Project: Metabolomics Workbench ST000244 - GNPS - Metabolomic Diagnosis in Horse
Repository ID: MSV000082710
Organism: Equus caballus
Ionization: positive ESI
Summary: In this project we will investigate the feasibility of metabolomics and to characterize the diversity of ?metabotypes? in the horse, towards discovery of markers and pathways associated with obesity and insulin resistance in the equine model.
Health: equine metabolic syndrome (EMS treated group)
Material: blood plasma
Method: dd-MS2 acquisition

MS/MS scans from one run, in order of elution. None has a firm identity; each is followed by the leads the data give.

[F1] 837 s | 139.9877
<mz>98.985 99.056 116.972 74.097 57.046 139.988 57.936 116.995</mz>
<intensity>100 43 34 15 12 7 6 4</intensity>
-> Unknown.

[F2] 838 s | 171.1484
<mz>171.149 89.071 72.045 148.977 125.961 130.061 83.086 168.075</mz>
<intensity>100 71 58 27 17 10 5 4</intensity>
<annotation>"C9H19N2O+ precursor" "C3H9N2O+ loss of C6H10" "C3H6NO+ loss of C6H13N" "" "" "" "C6H11+ loss of C3H8N2O" ""</annotation>
-> Tentatively 3-Cyclohexyl-1,1-dimethylurea, CN(C)C(=O)NC1CCCCC1 (C9H18N2O, [M+H]+). Estimated probability 0.54.
Candidates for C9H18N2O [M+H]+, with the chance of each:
  3-Cyclohexyl-1,1-dimethylurea, CN(C)C(=O)NC1CCCCC1 (54%)
  not listed (46%)

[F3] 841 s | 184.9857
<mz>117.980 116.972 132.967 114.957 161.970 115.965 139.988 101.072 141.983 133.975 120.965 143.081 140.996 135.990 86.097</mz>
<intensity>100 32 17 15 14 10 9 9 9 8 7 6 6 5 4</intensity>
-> Reads as inorganic or metal-containing ion. Estimated probability 0.80.

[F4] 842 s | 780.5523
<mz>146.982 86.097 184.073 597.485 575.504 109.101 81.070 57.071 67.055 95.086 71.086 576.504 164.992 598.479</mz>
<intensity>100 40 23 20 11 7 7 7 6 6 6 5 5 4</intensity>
<annotation>"C2H5NaO4P+" "C5H12N+" "" "" "" "C8H13+" "C6H9+" "C4H9+" "C5H7+" "C7H11+" "C5H11+" "" "C2H7NaO5P+" ""</annotation>
-> Ion C42H80NNaO8P+, likely [M+Na]+ of C42H80NO8P; structure open. Class: Glycerophospholipids. Estimated probability 0.82.

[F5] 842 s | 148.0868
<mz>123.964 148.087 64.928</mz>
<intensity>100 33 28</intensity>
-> Ion formula C8H10N3+; adduct and structure open. This ion alone may not settle the call. Much of the strong signal is not assigned to this ion.

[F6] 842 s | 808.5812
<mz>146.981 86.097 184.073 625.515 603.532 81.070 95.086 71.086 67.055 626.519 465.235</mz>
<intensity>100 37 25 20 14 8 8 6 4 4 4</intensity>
<annotation>"C2H5NaO4P+" "C5H12N+" "" "" "" "C6H9+" "C7H11+" "C5H11+" "C5H7+" "" ""</annotation>
-> Ion formula probably C44H84NNaO8P+. Estimated probability 0.77.

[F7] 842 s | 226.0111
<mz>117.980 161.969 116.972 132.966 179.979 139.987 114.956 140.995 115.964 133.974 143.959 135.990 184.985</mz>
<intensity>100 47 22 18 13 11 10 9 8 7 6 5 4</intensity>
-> Reads as inorganic or metal-containing ion. Estimated probability 0.80.

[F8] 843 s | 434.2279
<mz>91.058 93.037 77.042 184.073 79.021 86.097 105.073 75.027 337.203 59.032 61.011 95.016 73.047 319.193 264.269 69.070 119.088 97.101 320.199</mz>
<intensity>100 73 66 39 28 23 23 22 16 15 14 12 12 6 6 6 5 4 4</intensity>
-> Fragments with one fitting formula: 86.097 C5H12N+, 69.070 C5H9+.

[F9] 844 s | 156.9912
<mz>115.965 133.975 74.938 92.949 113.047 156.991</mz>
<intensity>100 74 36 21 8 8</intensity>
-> Reads as inorganic or metal-containing ion. Estimated probability 0.80.

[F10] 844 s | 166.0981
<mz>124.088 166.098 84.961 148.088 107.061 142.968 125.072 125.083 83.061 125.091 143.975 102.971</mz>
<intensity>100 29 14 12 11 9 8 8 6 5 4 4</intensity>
<annotation>"C6H10N3+ loss of C2H2O" "C8H12N3O+ precursor" "" "C8H10N3+ loss of H2O" "C6H7N2+ loss of C2H5NO" "" "C6H9N2O+ loss of C2H3N" "" "C4H7N2+ loss of C4H5NO" "" "" ""</annotation>
-> Ion C8H12N3O+, likely [M+H]+ of C8H11N3O; structure open. Estimated probability 0.84.
Candidates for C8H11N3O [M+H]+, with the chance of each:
  N-(2,4-diaminophenyl)acetamide, CC(=O)Nc1ccc(N)cc1N (8%)
  CC(=O)Nc1cnc(C)nc1C (in silico) (5%)
  N-(2,5-dimethylpyrimidin-4-yl)acetamide, CC(=O)Nc1nc(C)ncc1C (in silico) (3%)
  not listed (84%)

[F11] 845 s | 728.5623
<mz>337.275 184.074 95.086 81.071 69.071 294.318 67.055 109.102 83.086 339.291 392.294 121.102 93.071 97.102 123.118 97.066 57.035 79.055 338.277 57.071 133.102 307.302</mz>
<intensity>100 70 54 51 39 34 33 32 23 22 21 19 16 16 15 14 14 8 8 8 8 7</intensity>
<annotation>"C21H37O3+" "C5H15NO4P+" "C7H11+" "C6H9+" "C5H9+" "C20H40N+" "C5H7+" "C8H13+" "C6H11+" "C21H39O3+" "" "C9H13+" "C7H9+" "C7H13+" "C9H15+" "C6H9O+" "C3H5O+" "C6H7+" "" "C4H9+" "C10H13+" "C21H39O+"</annotation>
-> Ion formula probably C41H79NO7P+. A better scan would help confirm this. Estimated probability 0.89.

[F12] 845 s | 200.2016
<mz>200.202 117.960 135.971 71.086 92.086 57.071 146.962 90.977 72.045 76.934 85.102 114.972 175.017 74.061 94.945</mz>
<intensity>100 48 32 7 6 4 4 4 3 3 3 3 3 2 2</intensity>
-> Ion formula C12H26NO+; adduct and structure open.

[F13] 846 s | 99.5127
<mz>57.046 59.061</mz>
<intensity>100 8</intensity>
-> Unknown.

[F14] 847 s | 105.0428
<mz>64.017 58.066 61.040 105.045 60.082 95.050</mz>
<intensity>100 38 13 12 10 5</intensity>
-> Unknown.

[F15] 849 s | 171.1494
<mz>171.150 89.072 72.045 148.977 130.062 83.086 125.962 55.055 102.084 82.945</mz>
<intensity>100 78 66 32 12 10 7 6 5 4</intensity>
<annotation>"C9H19N2O+ precursor" "C3H9N2O+ loss of C6H10" "C3H6NO+ loss of C6H13N" "" "" "C6H11+ loss of C3H8N2O" "" "C4H7+" "" ""</annotation>
-> Tentatively 3-Cyclohexyl-1,1-dimethylurea, CN(C)C(=O)NC1CCCCC1 (C9H18N2O, [M+H]+). Estimated probability 0.54.
Candidates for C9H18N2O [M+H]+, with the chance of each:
  3-Cyclohexyl-1,1-dimethylurea, CN(C)C(=O)NC1CCCCC1 (54%)
  not listed (46%)

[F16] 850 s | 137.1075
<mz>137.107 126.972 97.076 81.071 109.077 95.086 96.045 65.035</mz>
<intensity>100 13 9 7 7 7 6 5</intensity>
<annotation>"C8H13N2+ precursor" "" "C5H9N2+ loss of C3H4" "C6H9+ loss of C2H4N2" "C6H9N2+ loss of C2H4" "C7H11+ loss of CH2N2" "" ""</annotation>
-> Ion C8H13N2+, likely [M+H]+ of C8H12N2; structure open. Estimated probability 0.79.
Candidates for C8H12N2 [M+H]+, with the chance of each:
  2-ethyl-3,5-dimethylpyrazine, CCc1ncc(C)nc1C (6%)
  2,3,5,6-Tetramethylpyrazine, Cc1nc(C)c(C)nc1C (5%)
  not listed (89%)

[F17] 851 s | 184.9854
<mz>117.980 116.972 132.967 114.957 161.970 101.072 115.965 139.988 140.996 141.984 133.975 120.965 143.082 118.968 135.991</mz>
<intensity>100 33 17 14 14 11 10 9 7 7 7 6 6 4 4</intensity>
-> Reads as inorganic or metal-containing ion. Estimated probability 0.80.

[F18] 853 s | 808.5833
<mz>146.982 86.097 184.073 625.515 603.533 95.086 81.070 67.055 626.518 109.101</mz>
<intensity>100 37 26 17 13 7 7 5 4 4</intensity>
<annotation>"C2H5NaO4P+" "C5H12N+" "" "" "" "C7H11+" "C6H9+" "C5H7+" "" "C8H13+"</annotation>
-> Ion formula probably C44H84NNaO8P+. Class: Glycerophospholipids. Estimated probability 0.77.

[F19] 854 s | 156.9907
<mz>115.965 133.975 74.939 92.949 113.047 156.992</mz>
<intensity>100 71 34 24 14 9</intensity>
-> Reads as inorganic or metal-containing ion. Estimated probability 0.80.

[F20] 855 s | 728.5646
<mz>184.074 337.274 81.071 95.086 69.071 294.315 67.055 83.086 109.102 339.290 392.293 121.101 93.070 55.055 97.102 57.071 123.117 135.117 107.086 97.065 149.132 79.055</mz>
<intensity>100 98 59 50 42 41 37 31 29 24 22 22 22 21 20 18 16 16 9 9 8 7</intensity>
<annotation>"C5H15NO4P+" "C21H37O3+" "C6H9+" "C7H11+" "C5H9+" "C20H40N+" "C5H7+" "C6H11+" "C8H13+" "C21H39O3+" "C20H43NO4P+" "C9H13+" "C7H9+" "C4H7+" "C7H13+" "C4H9+" "C9H15+" "C10H15+" "C8H11+" "C6H9O+" "" "C6H7+"</annotation>
-> Ion C41H79NO7P+, likely [M+H]+ of C41H78NO7P; structure open. A better scan would help confirm this. Estimated probability 0.73.

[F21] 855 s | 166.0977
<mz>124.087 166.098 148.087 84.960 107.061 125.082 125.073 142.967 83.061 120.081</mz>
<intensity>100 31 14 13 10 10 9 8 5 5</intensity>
<annotation>"C6H10N3+ loss of C2H2O" "C8H12N3O+ precursor" "C8H10N3+ loss of H2O" "" "C6H7N2+ loss of C2H5NO" "" "C6H9N2O+ loss of C2H3N" "" "C4H7N2+ loss of C4H5NO" ""</annotation>
-> Ion C8H12N3O+, likely [M+H]+ of C8H11N3O; structure open. Estimated probability 0.84.
Candidates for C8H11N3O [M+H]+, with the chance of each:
  N-(2,4-diaminophenyl)acetamide, CC(=O)Nc1ccc(N)cc1N (8%)
  CC(=O)Nc1cnc(C)nc1C (in silico) (5%)
  N-(2,5-dimethylpyrimidin-4-yl)acetamide, CC(=O)Nc1nc(C)ncc1C (in silico) (3%)
  not listed (84%)

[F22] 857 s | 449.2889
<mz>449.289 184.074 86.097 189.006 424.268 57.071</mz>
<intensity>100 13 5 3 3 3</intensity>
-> Fragments with one fitting formula: 86.097 C5H12N+, 57.071 C4H9+.
